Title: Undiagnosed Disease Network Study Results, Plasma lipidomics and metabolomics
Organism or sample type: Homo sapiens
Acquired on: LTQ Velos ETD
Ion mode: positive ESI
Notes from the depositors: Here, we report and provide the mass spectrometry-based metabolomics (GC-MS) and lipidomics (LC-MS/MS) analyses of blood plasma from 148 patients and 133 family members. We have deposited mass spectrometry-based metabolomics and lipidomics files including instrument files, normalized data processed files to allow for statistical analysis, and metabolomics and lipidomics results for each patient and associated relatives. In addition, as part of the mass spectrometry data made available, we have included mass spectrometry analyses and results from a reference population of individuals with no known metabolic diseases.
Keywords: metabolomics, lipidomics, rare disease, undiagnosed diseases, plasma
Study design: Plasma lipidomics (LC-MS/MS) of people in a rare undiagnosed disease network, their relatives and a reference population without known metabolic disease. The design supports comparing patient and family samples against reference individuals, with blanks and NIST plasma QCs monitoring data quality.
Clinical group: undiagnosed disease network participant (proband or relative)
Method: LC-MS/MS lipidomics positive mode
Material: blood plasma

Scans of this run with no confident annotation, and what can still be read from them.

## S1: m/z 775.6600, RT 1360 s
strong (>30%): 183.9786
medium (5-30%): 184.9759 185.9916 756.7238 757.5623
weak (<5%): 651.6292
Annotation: Tentative composition C44H90N2O6P+. The selected precursor is its M+2 isotope peak.

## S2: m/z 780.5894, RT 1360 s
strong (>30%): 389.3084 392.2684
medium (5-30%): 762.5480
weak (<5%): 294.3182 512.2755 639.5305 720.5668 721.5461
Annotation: The ion is C45H83NO7P+. Class: Glycerophospholipids. This scan alone may not settle the call. Confidence 0.94.
Assigned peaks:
  639.5305 C35H76O7P+
  389.3084 C28H39N+•

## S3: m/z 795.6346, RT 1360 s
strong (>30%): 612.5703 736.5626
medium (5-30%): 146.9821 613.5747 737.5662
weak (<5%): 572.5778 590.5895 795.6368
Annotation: Ion C44H89N2NaO6P+, likely [M+Na]+ of C44H89N2O6P; structure open. Confidence 0.78.
Assigned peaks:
  795.6368 C44H89N2NaO6P+ precursor
  736.5626 C41H80NNaO6P+ (C3H9N lost)
  146.9821 C2H5NaO4P+

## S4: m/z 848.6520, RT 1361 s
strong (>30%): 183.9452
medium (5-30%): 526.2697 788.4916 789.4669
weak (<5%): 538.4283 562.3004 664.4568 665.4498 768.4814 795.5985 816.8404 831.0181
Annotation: Tentative composition C50H91NO7P+. This scan alone may not settle the call. Some main peaks are unassigned, so the spectrum may be mixed.

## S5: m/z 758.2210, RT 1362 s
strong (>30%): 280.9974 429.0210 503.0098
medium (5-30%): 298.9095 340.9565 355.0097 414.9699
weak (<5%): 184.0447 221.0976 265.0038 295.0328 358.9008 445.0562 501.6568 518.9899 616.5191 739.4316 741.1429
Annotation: Reads as siloxane background ion. This scan alone may not settle the call. Confidence 0.93.

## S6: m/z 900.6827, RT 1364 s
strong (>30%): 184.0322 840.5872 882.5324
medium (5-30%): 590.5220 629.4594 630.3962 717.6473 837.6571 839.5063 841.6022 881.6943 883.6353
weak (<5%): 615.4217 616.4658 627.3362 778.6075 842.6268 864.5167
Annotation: Tentative composition C54H95NO7P+. This scan alone may not settle the call.

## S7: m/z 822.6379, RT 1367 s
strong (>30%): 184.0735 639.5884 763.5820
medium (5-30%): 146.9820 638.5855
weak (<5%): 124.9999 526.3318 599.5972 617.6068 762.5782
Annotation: A weak lead: PC O-40:5, C48H88NO7P, [M+H]+. Confidence 0.56.
Assigned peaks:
  762.5782 C45H81NO6P+ (C3H8O lost)
  639.5884 C47H75+
  638.5855 C43H76NO2+
  184.0735 C5H15NO4P+

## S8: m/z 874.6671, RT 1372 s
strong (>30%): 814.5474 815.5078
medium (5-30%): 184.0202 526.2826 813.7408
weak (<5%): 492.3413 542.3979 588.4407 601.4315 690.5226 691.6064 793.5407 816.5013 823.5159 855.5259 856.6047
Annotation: Tentative composition C52H93NO7P+. This scan alone may not settle the call. Some main peaks are unassigned, so the spectrum may be mixed.

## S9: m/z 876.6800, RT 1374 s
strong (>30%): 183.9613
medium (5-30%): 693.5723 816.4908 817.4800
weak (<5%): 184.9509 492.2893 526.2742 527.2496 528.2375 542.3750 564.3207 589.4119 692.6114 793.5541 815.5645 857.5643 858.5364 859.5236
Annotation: Tentative composition C52H95NO7P+. This scan alone may not settle the call. Some main peaks are unassigned, so the spectrum may be mixed.

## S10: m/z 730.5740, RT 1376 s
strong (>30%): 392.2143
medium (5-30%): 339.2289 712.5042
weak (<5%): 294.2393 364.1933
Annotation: Tentative composition C41H81NO7P+.

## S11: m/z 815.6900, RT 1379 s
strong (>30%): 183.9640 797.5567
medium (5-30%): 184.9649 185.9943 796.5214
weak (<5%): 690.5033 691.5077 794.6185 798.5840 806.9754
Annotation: Tentative composition C47H94N2O6P+. The selected precursor is its M+2 isotope peak.

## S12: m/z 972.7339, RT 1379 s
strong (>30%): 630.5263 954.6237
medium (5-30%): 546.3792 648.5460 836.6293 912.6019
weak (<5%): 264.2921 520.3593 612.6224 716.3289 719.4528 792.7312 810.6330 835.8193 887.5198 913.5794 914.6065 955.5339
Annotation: Tentative composition C54H102NO13+. This scan alone may not settle the call. Some main peaks are unassigned, so the spectrum may be mixed.

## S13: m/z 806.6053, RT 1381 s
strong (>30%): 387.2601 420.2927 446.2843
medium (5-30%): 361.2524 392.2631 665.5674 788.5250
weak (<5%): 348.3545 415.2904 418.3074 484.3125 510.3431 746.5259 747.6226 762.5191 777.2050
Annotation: The ion is C47H85NO7P+. This scan alone may not settle the call.

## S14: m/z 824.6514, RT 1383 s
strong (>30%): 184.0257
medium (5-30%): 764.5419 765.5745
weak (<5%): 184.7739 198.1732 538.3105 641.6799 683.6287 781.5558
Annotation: Tentative composition C48H91NO7P+. This scan alone may not settle the call.

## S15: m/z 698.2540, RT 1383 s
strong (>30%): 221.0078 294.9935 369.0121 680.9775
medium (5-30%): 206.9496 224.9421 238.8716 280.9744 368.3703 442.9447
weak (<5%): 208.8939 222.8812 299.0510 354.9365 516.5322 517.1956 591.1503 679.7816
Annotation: Reads as siloxane background ion. This scan alone may not settle the call. Confidence 0.93.

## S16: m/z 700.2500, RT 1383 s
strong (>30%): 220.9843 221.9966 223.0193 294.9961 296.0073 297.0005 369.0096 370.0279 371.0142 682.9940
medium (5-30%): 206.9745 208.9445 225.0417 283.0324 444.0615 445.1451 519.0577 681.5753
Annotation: Reads as siloxane background ion. This scan alone may not settle the call. Confidence 0.93.

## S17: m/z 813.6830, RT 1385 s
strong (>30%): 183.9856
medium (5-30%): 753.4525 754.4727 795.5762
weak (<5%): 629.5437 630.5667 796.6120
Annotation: Tentative composition C47H94N2O6P+. This scan alone may not settle the call. Some main peaks are unassigned, so the spectrum may be mixed.

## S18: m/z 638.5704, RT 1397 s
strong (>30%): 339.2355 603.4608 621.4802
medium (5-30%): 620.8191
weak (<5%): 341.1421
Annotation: Tentative composition C39H76NO5+. This scan alone may not settle the call. Some main peaks are unassigned, so the spectrum may be mixed.

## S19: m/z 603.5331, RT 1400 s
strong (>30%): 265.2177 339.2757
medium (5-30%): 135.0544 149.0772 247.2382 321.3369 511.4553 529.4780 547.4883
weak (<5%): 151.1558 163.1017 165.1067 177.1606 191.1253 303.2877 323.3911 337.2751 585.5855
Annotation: The ion is C39H71O4+. This scan alone may not settle the call.

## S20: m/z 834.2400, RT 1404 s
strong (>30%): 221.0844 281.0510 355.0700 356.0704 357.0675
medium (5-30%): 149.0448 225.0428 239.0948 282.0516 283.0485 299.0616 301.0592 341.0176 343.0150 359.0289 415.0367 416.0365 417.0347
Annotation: Small ions: 149.0448 C5H9O5+. Formula: undetermined. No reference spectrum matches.

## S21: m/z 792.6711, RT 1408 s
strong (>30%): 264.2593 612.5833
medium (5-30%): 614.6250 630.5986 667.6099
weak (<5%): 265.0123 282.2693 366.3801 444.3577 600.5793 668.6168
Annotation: Likely the lipid HexCer 42:2;O2 (C48H91NO8, [M+H-H2O]+). This scan alone may not settle the call. Confidence 0.71.
Assigned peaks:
  630.5986 C45H76N+
  614.6250 C42H80NO+
  612.5833 C42H76O2+•

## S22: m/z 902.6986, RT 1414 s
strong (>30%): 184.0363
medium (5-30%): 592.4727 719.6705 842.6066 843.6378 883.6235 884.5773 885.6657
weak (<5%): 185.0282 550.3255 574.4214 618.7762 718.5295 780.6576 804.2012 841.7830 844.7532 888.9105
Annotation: Likely the lipid PC O-46:7 (C54H96NO7P, [M+H]+). This scan alone may not settle the call. Confidence 0.75.
Assigned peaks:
  592.4727 C39H62NO3+
  184.0363 C4H11NO5P+

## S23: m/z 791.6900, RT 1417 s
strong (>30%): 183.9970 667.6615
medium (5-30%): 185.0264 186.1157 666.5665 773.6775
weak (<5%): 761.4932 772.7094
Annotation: Tentative composition C45H94N2O6P+. The selected precursor is its M+2 isotope peak.

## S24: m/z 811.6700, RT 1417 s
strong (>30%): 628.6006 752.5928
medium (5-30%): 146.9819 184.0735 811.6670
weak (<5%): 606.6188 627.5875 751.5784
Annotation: Likely the lipid SM 40:0;O2 (C45H93N2O6P, [M+Na]+). Confidence 0.77.
Assigned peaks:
  811.6670 C45H93N2NaO6P+ precursor
  752.5928 C42H84NNaO6P+ (C3H9N lost)
  146.9819 C2H5NaO4P+

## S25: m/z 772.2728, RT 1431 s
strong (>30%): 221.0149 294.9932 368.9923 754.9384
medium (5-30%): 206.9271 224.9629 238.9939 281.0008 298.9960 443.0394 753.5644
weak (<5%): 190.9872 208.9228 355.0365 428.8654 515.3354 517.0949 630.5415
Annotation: Reads as siloxane background ion. This scan alone may not settle the call. Confidence 0.93.
